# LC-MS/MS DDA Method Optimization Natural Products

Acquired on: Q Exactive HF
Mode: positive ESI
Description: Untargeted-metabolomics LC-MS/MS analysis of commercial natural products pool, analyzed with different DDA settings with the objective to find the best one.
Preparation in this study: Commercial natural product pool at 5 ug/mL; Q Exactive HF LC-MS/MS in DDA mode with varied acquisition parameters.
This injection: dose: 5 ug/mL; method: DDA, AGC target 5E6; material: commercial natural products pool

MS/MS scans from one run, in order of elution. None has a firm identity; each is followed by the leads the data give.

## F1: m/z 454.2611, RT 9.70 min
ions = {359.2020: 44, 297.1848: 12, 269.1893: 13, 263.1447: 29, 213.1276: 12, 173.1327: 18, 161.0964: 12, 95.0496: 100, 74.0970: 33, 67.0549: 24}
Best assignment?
Small ions: 173.1327 C13H17+, 95.0496 C6H7O+, 74.0970 C4H12N+, 67.0549 C5H7+. No formula scored well. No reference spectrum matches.

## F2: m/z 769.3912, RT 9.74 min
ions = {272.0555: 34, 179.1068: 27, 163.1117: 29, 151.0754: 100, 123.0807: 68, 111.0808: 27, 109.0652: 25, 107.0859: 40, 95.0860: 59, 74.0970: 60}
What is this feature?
[M+H]+ of C41H56N2O12; a weak lead is CCCNCc1c2c(O)c3c(O)c(C)c4c(c3c1O)C(=O)C(C)(OC=CC(OC)C(C)C(OC(C)=O)C(C)C(O)C(C)C(O)C(C)C=CC=C(C)C(=O)N2)O4 or something close to it. (p = 0.52).
Annotated peaks: m/z 74.0970 C4H12N+; m/z 95.0860 C7H11+; m/z 107.0859 C8H11+; m/z 109.0652 C7H9O+; m/z 111.0808 C7H11O+; m/z 123.0807 C8H11O+; m/z 151.0754 C9H11O2+; m/z 163.1117 C11H15O+; m/z 179.1068 C11H15O2+; m/z 272.0555 C14H10NO5+
Chance of each structure for C41H56N2O12 [M+H]+: CCN(CC)C(=O)COc1cc2c(O)c3c(O)c(C)c4c(c13)C(=O)C(C)(OC=CC(OC)C(C)C(O)C(C)C(O)C(C)C(O)C(C)C=CC=C(C)C(=O)N2)O4, p=0.29; CCCNCc1c2c(O)c3c(O)c(C)c4c(c3c1O)C(=O)C(C)(OC=CC(OC)C(C)C(OC(C)=O)C(C)C(O)C(C)C(O)C(C)C=CC=C(C)C(=O)N2)O4, p=0.07; none of these, p=0.64

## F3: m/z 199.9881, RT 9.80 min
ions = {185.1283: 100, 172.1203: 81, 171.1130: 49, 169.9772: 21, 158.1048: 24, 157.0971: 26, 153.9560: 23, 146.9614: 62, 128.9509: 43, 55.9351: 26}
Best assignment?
Reads as inorganic or metal-containing ion. A better scan would help confirm this. (p = 0.78)

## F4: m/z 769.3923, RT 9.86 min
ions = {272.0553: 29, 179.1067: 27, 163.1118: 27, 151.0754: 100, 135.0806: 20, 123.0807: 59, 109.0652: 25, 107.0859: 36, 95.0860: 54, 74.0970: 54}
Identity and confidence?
[M+H]+ of C41H56N2O12; a weak lead is CCCNCc1c2c(O)c3c(O)c(C)c4c(c3c1O)C(=O)C(C)(OC=CC(OC)C(C)C(OC(C)=O)C(C)C(O)C(C)C(O)C(C)C=CC=C(C)C(=O)N2)O4 or something close to it. (p = 0.52).
Annotated peaks: m/z 74.0970 C4H12N+; m/z 95.0860 C7H11+; m/z 107.0859 C8H11+; m/z 109.0652 C7H9O+; m/z 123.0807 C8H11O+; m/z 135.0806 C9H11O+; m/z 151.0754 C9H11O2+; m/z 163.1118 C11H15O+; m/z 179.1067 C11H15O2+; m/z 272.0553 C14H10NO5+
Chance of each structure for C41H56N2O12 [M+H]+: CCN(CC)C(=O)COc1cc2c(O)c3c(O)c(C)c4c(c13)C(=O)C(C)(OC=CC(OC)C(C)C(O)C(C)C(O)C(C)C(O)C(C)C=CC=C(C)C(=O)N2)O4, p=0.29; CCCNCc1c2c(O)c3c(O)c(C)c4c(c3c1O)C(=O)C(C)(OC=CC(OC)C(C)C(OC(C)=O)C(C)C(O)C(C)C(O)C(C)C=CC=C(C)C(=O)N2)O4, p=0.07; none of these, p=0.64

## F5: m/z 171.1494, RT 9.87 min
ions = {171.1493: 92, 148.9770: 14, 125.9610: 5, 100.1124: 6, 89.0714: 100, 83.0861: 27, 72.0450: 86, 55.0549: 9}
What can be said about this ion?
Ion C9H19N2O+, likely [M+H]+ of C9H18N2O; structure open. (p = 0.89).
Annotated peaks: m/z 55.0549 C4H7+; m/z 72.0450 C3H6NO+ (C6H13N lost); m/z 83.0861 C6H11+ (C3H8N2O lost); m/z 89.0714 C3H9N2O+ (C6H10 lost); m/z 100.1124 C6H14N+ (C3H5NO lost); m/z 171.1493 precursor
Chance of each structure for C9H18N2O [M+H]+: 3-Cyclohexyl-1,1-dimethylurea, CN(C)C(=O)NC1CCCCC1, p=0.15; none of these, p=0.85

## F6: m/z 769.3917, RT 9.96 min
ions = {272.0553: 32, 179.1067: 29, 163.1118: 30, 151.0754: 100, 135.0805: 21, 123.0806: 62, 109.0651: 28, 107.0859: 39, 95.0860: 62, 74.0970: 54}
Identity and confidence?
[M+H]+ of C41H56N2O12; a weak lead is CCCNCc1c2c(O)c3c(O)c(C)c4c(c3c1O)C(=O)C(C)(OC=CC(OC)C(C)C(OC(C)=O)C(C)C(O)C(C)C(O)C(C)C=CC=C(C)C(=O)N2)O4 or something close to it. (p = 0.52).
Annotated peaks: m/z 74.0970 C4H12N+; m/z 95.0860 C7H11+; m/z 107.0859 C8H11+; m/z 109.0651 C7H9O+; m/z 123.0806 C8H11O+; m/z 135.0805 C9H11O+; m/z 151.0754 C9H11O2+; m/z 163.1118 C11H15O+; m/z 179.1067 C11H15O2+; m/z 272.0553 C14H10NO5+
Chance of each structure for C41H56N2O12 [M+H]+: CCN(CC)C(=O)COc1cc2c(O)c3c(O)c(C)c4c(c13)C(=O)C(C)(OC=CC(OC)C(C)C(O)C(C)C(O)C(C)C(O)C(C)C=CC=C(C)C(=O)N2)O4, p=0.29; CCCNCc1c2c(O)c3c(O)c(C)c4c(c3c1O)C(=O)C(C)(OC=CC(OC)C(C)C(OC(C)=O)C(C)C(O)C(C)C(O)C(C)C=CC=C(C)C(=O)N2)O4, p=0.07; none of these, p=0.64

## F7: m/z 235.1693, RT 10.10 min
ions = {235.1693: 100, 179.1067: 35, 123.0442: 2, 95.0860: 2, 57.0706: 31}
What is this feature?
[M+H]+ of C15H22O2; best candidate, uncertain: 3,5-Ditert-butyl-4-hydroxybenzaldehyde, CC(C)(C)c1cc(C=O)cc(C(C)(C)C)c1O. (p = 0.58).
Annotated peaks: m/z 57.0706 C4H9+; m/z 95.0860 C7H11+; m/z 123.0442 C7H7O2+; m/z 179.1067 C11H15O2+ (C4H8 lost); m/z 235.1693 precursor
Chance of each structure for C15H22O2 [M+H]+: 3,5-Ditert-butyl-4-hydroxybenzaldehyde, CC(C)(C)c1cc(C=O)cc(C(C)(C)C)c1O, p=0.58; 3,5-Di-tert-butylsalicylaldehyde, CC(C)(C)c1cc(C=O)c(O)c(C(C)(C)C)c1, p=0.06; none of these, p=0.36

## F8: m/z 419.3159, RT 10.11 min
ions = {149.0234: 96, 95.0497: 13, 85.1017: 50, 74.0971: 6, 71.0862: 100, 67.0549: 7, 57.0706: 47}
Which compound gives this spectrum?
Ion C26H43O4+, likely [M+H]+ of C26H42O4; structure open. (p = 0.96).
Annotated peaks: m/z 57.0706 C4H9+; m/z 67.0549 C5H7+; m/z 71.0862 C5H11+; m/z 85.1017 C6H13+; m/z 95.0497 C6H7O+; m/z 149.0234 C8H5O3+
Chance of each structure for C26H42O4 [M+H]+: Diisononyl phthalate, CC(C)CCCCCCOC(=O)c1ccccc1C(=O)OCCCCCCC(C)C, p=0.30; Bis(3,5,5-trimethylhexyl) phthalate, CC(CCOC(=O)c1ccccc1C(=O)OCCC(C)CC(C)(C)C)CC(C)(C)C, p=0.05; bis(2,4-dimethylheptyl) benzene-1,2-dicarboxylate, CCCC(C)CC(C)COC(=O)c1ccccc1C(=O)OCC(C)CC(C)CCC, p=0.03; none of these, p=0.62
